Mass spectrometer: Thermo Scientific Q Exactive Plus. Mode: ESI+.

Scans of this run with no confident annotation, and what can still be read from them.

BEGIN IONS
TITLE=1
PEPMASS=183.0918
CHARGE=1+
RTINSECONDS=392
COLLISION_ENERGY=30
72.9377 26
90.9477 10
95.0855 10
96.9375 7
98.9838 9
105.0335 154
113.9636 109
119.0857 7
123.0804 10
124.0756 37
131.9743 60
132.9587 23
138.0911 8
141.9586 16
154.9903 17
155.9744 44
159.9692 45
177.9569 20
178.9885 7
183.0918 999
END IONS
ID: Small ions: 95.0855 C7H11+. Formula: undetermined. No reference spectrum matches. The spectrum may be mixed.

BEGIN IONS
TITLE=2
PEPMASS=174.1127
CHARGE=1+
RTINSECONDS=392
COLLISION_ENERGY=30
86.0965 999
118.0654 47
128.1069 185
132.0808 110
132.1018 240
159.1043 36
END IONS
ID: [M+H]+ of C8H15NO3; a weak lead is N-acetyl-l-leucine, CC(=O)NC(CC(C)C)C(=O)O or something close to it. Likely class: Carboxylic acids and derivatives.
Possible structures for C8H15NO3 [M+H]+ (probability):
62% N-acetyl-l-leucine, CC(=O)NC(CC(C)C)C(=O)O
6% N-Acetyl-allo-isoleucine, CCC(C)C(NC(C)=O)C(=O)O
6% N-acetyl-d-norleucine, CCCCC(NC(C)=O)C(=O)O
26% none of these
Annotated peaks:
m/z 86.0965 C5H12N+ loss of C3H4O3
m/z 128.1069 C7H14NO+ loss of CH2O2
m/z 132.1018 C6H14NO2+ loss of C2H2O

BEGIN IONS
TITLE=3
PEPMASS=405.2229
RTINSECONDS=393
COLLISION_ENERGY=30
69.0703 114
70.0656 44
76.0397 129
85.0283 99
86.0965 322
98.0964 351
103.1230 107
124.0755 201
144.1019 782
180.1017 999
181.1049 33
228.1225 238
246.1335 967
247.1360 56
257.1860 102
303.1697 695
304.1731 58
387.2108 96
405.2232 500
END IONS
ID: C18H33N2O8+; most likely C18H32N2O8 as [M+H]+. No structure assigned. Likely class: Carboxylic acids and derivatives.
Annotated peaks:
m/z 69.0703 C5H9+
m/z 70.0656 C4H8N+
m/z 76.0397 C2H6NO2+
m/z 85.0283 C4H5O2+
m/z 86.0965 C5H12N+
m/z 98.0964 C6H12N+
m/z 103.1230 C5H15N2+
m/z 124.0755 C7H10NO+
m/z 144.1019 C7H14NO2+
m/z 180.1017 C10H14NO2+
m/z 228.1225 C11H18NO4+
m/z 246.1335 C11H20NO5+
m/z 257.1860 C13H25N2O3+
m/z 303.1697 C17H23N2O3+
m/z 405.2232 C18H33N2O8+ (precursor)

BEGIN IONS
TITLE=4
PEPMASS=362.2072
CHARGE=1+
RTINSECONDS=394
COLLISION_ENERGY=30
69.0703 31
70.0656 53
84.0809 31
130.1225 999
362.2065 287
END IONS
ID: C19H28N3O4+; most likely C19H27N3O4 as [M+H]+. No structure assigned.
Annotated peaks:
m/z 70.0656 C4H8N+
m/z 130.1225 C7H16NO+
m/z 362.2065 C19H28N3O4+ (precursor)

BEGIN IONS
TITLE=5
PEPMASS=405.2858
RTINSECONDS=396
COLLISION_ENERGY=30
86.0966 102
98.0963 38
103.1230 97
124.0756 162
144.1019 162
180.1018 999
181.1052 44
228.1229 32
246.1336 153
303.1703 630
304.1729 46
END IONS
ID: Tentative formulas, best first: C22H37N4O3+ 0.81. If right, neutral C22H36N4O3, [M+H]+. If C22H37N4O3+: peaks explained: 303.1703 C17H23N2O3+, 180.1018 C10H14NO2+, 144.1019 C7H14NO2+, 124.0756 C7H10NO+, 103.1230 C5H15N2+, 86.0966 C5H12N+. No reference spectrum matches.

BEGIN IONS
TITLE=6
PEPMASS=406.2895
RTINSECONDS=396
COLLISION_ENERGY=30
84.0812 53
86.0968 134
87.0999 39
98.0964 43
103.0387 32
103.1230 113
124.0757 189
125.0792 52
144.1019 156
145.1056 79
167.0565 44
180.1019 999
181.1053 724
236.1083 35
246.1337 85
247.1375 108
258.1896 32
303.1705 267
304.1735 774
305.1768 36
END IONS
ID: Small ions: 144.1019 C7H14NO2+, 124.0757 C7H10NO+, 103.1230 C5H15N2+, 86.0968 C5H12N+, 84.0812 C5H10N+. Formula: undetermined. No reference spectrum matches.

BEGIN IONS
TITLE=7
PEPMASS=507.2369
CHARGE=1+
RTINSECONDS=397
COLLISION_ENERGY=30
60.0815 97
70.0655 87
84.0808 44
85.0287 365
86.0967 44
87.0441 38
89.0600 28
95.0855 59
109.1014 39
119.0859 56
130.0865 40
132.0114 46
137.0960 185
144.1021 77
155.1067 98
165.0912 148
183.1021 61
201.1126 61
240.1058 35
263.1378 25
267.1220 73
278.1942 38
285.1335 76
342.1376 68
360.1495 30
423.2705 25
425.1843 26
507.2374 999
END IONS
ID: Small ions: 155.1067 C9H15O2+, 144.1021 C7H14NO2+, 137.0960 C9H13O+, 130.0865 C6H12NO2+, 119.0859 C9H11+, 109.1014 C8H13+, 95.0855 C7H11+, 89.0600 C4H9O2+, 87.0441 C4H7O2+, 86.0967 C5H12N+, 85.0287 C4H5O2+, 84.0808 C5H10N+, 70.0655 C4H8N+, 60.0815 C3H10N+. Tentative formulas, best first: C22H39N2O9S+ 0.14. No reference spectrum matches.

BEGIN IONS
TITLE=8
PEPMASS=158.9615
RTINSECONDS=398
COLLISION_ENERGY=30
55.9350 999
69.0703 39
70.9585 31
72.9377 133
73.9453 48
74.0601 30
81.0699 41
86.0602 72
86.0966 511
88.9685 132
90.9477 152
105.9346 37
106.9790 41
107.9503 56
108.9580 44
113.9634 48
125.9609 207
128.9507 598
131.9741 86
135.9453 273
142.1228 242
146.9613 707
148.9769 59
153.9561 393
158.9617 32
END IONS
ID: Likely inorganic or metal-containing ion.

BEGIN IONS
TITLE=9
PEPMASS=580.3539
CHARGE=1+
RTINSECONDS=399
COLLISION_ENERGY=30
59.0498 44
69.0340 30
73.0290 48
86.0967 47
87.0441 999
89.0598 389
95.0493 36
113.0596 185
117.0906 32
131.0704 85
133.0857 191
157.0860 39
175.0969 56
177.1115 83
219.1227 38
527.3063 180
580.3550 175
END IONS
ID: Best ion formula, uncertain: C24H54NO14+. Likely class: Organooxygen compounds.
Possible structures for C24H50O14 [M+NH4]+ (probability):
20% OCCOCCOCCOCCOCCOCCOCCOCCOCCOCCOCCOCCOO
4% OCCOCCOCCOCCOCCOCCOOCCOCCOCCOCCOCCOCCO
76% none of these
Annotated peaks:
m/z 59.0498 C3H7O+
m/z 73.0290 C3H5O2+
m/z 87.0441 C4H7O2+
m/z 89.0598 C4H9O2+
m/z 113.0596 C6H9O2+
m/z 131.0704 C6H11O3+
m/z 133.0857 C6H13O3+
m/z 175.0969 C8H15O4+
m/z 177.1115 C8H17O4+
m/z 527.3063 C24H47O12+ loss of 2 H2O + NH3
m/z 580.3550 C24H54NO14+ (precursor)

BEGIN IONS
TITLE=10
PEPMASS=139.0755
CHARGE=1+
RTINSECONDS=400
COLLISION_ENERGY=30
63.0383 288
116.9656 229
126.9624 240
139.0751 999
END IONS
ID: Best ion formula, uncertain: C8H11O2+.

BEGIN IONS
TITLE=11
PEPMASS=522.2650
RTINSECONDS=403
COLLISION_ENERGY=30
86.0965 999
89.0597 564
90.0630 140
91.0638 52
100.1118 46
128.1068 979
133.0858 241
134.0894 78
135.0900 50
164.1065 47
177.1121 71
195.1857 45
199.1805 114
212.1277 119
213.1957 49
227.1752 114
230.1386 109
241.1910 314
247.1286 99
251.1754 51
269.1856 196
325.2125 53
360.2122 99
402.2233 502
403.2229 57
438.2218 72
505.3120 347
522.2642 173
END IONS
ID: C22H40N3O11+; most likely C22H39N3O11 as [M+H]+. No structure assigned. The spectrum may be mixed.
Annotated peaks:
m/z 86.0965 C5H12N+
m/z 89.0597 C4H9O2+
m/z 100.1118 C6H14N+
m/z 128.1068 C7H14NO+
m/z 133.0858 C6H13O3+
m/z 164.1065 C10H14NO+
m/z 177.1121 C8H17O4+
m/z 195.1857 C12H23N2+
m/z 199.1805 C11H23N2O+
m/z 212.1277 C11H18NO3+
m/z 213.1957 C12H25N2O+
m/z 227.1752 C12H23N2O2+
m/z 230.1386 C11H20NO4+
m/z 241.1910 C13H25N2O2+
m/z 247.1286 C10H19N2O5+
m/z 251.1754 C14H23N2O2+
m/z 269.1856 C14H25N2O3+
m/z 325.2125 C17H29N2O4+
m/z 360.2122 C16H30N3O6+
m/z 402.2233 C18H32N3O7+
m/z 438.2218 C21H32N3O7+ loss of CH8O4
m/z 522.2642 C22H40N3O11+ (precursor)

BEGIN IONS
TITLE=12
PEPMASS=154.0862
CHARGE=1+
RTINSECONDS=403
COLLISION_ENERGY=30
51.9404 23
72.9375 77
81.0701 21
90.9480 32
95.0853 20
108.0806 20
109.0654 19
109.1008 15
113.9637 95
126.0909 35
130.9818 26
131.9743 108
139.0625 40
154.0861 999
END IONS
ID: Best ion formula, uncertain: C8H12NO2+. Another ion of the same compound would help confirm this.

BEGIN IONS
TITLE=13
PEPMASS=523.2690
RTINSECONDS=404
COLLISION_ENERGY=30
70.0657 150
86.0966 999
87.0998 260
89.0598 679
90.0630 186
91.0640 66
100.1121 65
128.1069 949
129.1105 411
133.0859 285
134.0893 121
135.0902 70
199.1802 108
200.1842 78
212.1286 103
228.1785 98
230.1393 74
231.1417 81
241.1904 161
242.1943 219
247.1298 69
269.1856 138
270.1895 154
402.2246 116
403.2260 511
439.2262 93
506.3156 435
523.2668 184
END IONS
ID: C22H40N3O11+; most likely C22H39N3O11 as [M+H]+. No structure assigned. The selected precursor is its M+1 isotope peak.

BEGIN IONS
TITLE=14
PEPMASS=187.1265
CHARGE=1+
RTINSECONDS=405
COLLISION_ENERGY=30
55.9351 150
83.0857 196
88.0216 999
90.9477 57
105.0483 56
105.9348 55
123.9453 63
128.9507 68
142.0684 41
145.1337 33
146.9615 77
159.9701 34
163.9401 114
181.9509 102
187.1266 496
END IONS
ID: [M+H]+ of C9H18N2S; a weak lead is 3-cyclohexyl-1,1-dimethylthiourea, CN(C)C(=S)NC1CCCCC1 or something close to it.
Possible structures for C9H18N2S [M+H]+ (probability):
47% 3-cyclohexyl-1,1-dimethylthiourea, CN(C)C(=S)NC1CCCCC1
53% none of these
Annotated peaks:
m/z 83.0857 C6H11+
m/z 88.0216 C3H6NS+ loss of C6H13N
m/z 105.0483 C3H9N2S+ loss of C6H10
m/z 142.0684 C7H12NS+ loss of C2H7N
m/z 187.1266 C9H19N2S+ (precursor)

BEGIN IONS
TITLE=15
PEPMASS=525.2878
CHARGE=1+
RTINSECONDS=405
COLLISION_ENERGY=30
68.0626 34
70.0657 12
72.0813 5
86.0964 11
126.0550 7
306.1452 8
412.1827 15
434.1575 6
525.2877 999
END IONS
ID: Small ions: 126.0550 C6H8NO2+, 86.0964 C5H12N+, 72.0813 C4H10N+, 70.0657 C4H8N+. Formula: undetermined. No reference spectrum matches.

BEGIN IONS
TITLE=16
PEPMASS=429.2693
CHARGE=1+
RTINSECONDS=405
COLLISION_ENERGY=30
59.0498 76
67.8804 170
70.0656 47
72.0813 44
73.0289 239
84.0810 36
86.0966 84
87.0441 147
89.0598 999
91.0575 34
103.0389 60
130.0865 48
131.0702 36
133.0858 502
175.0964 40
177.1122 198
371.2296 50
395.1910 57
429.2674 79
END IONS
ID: C19H41O10+; most likely C19H40O10 as [M+H]+. No structure assigned.
Possible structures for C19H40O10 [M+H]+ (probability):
15% nonaethylene glycol monomethyl ether, COCCOCCOCCOCCOCCOCCOCCOCCOCCO
7% CC(O)COCCOCCOCCOCCOCCOCCOCCOCCO
3% CC(CO)OCCOCCOCCOCCOCCOCCOCCOCCO (in silico)
3% OCCCOCCOCCOCCOCCOCCOCCOCCOCCO (in silico)
72% none of these
Annotated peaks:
m/z 59.0498 C3H7O+
m/z 73.0289 C3H5O2+
m/z 87.0441 C4H7O2+
m/z 89.0598 C4H9O2+
m/z 103.0389 C4H7O3+
m/z 133.0858 C6H13O3+
m/z 175.0964 C8H15O4+
m/z 177.1122 C8H17O4+
m/z 429.2674 C19H41O10+ (precursor)

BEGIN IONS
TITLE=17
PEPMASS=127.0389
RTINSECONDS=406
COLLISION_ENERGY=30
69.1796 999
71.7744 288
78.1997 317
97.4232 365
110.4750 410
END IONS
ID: Composition C6H7O3+; not identified further. A better scan would help confirm this. Some main peaks are unassigned, so the spectrum may be mixed. The spectrum may be mixed.

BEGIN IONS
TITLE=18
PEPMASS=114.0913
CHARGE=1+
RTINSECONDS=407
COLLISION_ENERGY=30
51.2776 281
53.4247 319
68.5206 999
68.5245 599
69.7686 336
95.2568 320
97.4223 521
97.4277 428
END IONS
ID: Best ion formula, uncertain: C6H12NO+. A better scan would help confirm this. Some main peaks are unassigned, so the spectrum may be mixed.

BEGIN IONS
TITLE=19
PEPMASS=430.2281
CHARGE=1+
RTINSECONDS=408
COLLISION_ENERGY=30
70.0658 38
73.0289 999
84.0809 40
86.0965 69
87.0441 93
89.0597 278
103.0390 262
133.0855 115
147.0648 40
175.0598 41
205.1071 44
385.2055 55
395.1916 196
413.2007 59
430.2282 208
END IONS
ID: C17H36NO11+; most likely C17H32O11 as [M+NH4]+. No structure assigned.
Possible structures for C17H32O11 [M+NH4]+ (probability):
9% O=COCCOCCOCCOCCOCCOCCOCCOCC(=O)O (in silico)
4% COC(=O)COCCOCCOCCOCCOCCOCCOCC(=O)O
87% none of these
Annotated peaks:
m/z 73.0289 C3H5O2+
m/z 87.0441 C4H7O2+
m/z 89.0597 C4H9O2+
m/z 103.0390 C4H7O3+
m/z 133.0855 C6H13O3+
m/z 175.0598 C7H11O5+
m/z 205.1071 C9H17O5+
m/z 385.2055 C16H33O10+ loss of CH3NO
m/z 395.1916 C17H31O10+ loss of H2O + NH3
m/z 413.2007 C17H33O11+ loss of NH3
m/z 430.2282 C17H36NO11+ (precursor)
